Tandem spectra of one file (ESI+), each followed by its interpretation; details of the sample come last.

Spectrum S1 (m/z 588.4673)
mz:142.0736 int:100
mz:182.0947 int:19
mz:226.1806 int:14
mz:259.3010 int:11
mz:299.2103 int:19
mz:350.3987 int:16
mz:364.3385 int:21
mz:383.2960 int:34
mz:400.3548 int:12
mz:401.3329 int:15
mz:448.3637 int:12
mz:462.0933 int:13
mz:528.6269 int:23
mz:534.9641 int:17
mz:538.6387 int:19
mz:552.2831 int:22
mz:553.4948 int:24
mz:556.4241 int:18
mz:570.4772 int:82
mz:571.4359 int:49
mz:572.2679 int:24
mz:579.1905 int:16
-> Tentative composition C36H62NO5+. Retention 4712 s.

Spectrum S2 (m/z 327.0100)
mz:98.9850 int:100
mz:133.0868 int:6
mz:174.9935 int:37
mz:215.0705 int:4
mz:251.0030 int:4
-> Tentative composition C9H19Cl3O4P+. Retention 4892 s.
Structure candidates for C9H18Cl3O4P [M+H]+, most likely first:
  Tris(1-chloro-2-propyl)phosphate, CC(CCl)OP(=O)(OC(C)CCl)OC(C)CCl: 0.30
  Tris(2-chloropropyl) phosphate, CC(Cl)COP(=O)(OCC(C)Cl)OCC(C)Cl: 0.04
  not listed: 0.66

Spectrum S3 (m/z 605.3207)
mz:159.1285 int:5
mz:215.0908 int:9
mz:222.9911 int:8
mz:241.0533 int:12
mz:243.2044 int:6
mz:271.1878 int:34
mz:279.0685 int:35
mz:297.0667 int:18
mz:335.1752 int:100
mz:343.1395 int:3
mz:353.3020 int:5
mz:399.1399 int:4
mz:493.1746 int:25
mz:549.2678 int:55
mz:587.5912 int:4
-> Ion formula C33H51O6P2+; adduct and structure open. This scan alone may not settle the call. Retention 4869 s.

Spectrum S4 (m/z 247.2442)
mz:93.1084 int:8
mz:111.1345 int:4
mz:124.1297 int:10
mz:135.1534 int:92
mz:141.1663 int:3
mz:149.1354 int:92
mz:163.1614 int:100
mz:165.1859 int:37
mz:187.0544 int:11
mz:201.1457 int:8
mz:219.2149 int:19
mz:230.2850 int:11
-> Ion formula C18H31+; adduct and structure open. This scan alone may not settle the call. Much of the strong signal is not assigned to this ion. Retention 4688 s.

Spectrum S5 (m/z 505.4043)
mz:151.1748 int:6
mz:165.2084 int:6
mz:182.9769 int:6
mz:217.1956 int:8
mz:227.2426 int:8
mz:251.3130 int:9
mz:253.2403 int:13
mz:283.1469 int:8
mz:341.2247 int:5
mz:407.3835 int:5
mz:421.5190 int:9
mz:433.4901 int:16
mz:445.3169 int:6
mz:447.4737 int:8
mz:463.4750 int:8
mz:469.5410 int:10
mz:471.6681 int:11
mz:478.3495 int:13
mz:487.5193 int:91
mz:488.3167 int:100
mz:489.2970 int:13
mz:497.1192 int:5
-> Tentative composition C30H53N2O4+. This scan alone may not settle the call. Much of the strong signal is not assigned to this ion. Retention 4532 s.

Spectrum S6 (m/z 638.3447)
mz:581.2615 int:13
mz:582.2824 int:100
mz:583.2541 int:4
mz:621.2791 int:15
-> Losses from the precursor: C4H8 to 582.2824. Candidate ion formulas, none certain: C29H52NO14+ (47% of fragment height). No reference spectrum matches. Retention 4786 s.

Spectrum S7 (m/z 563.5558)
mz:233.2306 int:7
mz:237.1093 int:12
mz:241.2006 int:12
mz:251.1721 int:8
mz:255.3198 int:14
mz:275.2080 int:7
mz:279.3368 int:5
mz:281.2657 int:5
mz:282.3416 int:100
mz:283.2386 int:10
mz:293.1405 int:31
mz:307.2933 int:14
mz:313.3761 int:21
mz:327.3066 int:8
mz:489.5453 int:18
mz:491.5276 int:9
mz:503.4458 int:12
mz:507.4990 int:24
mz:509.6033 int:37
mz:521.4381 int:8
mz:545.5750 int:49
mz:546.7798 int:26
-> Tentative composition C36H71N2O2+. This scan alone may not settle the call. Much of the strong signal is not assigned to this ion. Retention 4640 s.

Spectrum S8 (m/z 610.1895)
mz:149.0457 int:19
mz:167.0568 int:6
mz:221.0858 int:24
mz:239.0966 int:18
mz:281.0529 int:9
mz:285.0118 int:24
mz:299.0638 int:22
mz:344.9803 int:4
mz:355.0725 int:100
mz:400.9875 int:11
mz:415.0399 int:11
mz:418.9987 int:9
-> Reads as siloxane background ion. Retention 4807 s.

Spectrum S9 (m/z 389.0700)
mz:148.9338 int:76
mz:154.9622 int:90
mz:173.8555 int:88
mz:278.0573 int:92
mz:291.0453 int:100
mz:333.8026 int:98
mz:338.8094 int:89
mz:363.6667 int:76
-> Reads as inorganic or metal-containing ion. Retention 4756 s.

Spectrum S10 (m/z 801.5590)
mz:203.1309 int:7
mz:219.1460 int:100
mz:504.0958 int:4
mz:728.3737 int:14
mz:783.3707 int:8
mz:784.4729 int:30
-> [M+NH4]+ of C48H69N3O6; best candidate, uncertain: Irganox 3114, CC(C)(C)c1cc(Cn2c(=O)n(Cc3cc(C(C)(C)C)c(O)c(C(C)(C)C)c3)c(=O)n(Cc3cc(C(C)(C)C)c(O)c(C(C)(C)C)c3)c2=O)cc(C(C)(C)C)c1O. This scan alone may not settle the call. Retention 4864 s.
Structure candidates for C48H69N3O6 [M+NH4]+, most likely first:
  Irganox 3114, CC(C)(C)c1cc(Cn2c(=O)n(Cc3cc(C(C)(C)C)c(O)c(C(C)(C)C)c3)c(=O)n(Cc3cc(C(C)(C)C)c(O)c(C(C)(C)C)c3)c2=O)cc(C(C)(C)C)c1O: 0.62
  not listed: 0.38

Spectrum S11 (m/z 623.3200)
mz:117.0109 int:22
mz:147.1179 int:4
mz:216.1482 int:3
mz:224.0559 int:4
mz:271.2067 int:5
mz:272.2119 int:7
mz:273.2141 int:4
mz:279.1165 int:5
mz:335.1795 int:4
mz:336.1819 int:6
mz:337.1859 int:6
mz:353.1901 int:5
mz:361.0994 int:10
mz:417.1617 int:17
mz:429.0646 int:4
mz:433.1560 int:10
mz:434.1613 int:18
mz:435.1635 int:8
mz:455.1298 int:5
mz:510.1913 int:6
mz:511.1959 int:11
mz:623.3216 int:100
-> By mass alone: 147.1179 C11H15+. No formula scored well. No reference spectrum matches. Retention 4698 s.

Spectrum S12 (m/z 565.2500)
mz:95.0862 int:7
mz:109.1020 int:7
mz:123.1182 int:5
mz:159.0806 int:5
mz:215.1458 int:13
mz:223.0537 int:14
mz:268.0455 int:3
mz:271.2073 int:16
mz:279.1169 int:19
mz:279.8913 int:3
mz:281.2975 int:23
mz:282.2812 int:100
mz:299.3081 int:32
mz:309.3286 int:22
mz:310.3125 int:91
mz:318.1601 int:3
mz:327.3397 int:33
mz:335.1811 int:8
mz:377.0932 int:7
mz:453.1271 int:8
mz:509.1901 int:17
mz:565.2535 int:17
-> By mass alone: 109.1020 C8H13+, 95.0862 C7H11+. No formula scored well. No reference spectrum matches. Retention 4790 s.

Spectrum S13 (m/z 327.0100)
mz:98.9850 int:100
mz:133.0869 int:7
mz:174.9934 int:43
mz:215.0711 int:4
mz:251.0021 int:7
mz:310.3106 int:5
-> Tentative composition C9H19Cl3O4P+. Retention 4757 s.
Structure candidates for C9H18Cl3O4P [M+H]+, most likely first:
  Tris(1-chloro-2-propyl)phosphate, CC(CCl)OP(=O)(OC(C)CCl)OC(C)CCl: 0.30
  Tris(2-chloropropyl) phosphate, CC(Cl)COP(=O)(OCC(C)Cl)OCC(C)Cl: 0.04
  not listed: 0.66

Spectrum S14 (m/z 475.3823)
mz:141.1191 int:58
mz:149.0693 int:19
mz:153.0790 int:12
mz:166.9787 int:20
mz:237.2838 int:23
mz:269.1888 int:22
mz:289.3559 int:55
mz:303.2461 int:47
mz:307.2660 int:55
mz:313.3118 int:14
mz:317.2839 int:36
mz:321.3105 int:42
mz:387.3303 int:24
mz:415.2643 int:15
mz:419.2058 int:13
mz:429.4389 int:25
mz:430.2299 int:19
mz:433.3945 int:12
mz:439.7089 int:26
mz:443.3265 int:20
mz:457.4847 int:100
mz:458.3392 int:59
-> Peaks explained: 387.3303 C26H43O2+, 313.3118 C20H41O2+, 307.2660 C20H35O2+. Tentative composition C30H51O4+. Much of the strong signal is not assigned to this ion. Retention 4843 s.

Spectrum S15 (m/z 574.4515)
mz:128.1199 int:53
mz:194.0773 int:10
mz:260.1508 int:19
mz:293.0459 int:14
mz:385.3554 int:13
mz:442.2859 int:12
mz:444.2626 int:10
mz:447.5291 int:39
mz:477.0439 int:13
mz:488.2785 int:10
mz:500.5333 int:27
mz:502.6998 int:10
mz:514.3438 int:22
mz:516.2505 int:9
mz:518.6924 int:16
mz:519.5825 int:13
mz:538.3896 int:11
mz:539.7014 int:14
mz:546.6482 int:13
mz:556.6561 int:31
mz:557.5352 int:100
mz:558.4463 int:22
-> Tentative composition C35H60NO5+. Much of the strong signal is not assigned to this ion. Retention 4804 s.

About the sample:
Source: Mus musculus
Instrument: LTQ Orbitrap Velos
Preparation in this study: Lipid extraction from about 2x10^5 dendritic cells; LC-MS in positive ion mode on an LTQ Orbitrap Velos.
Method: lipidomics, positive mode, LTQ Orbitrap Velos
Material: dendritic cells
Time: 4 h
Treatment: mock inoculum
Study: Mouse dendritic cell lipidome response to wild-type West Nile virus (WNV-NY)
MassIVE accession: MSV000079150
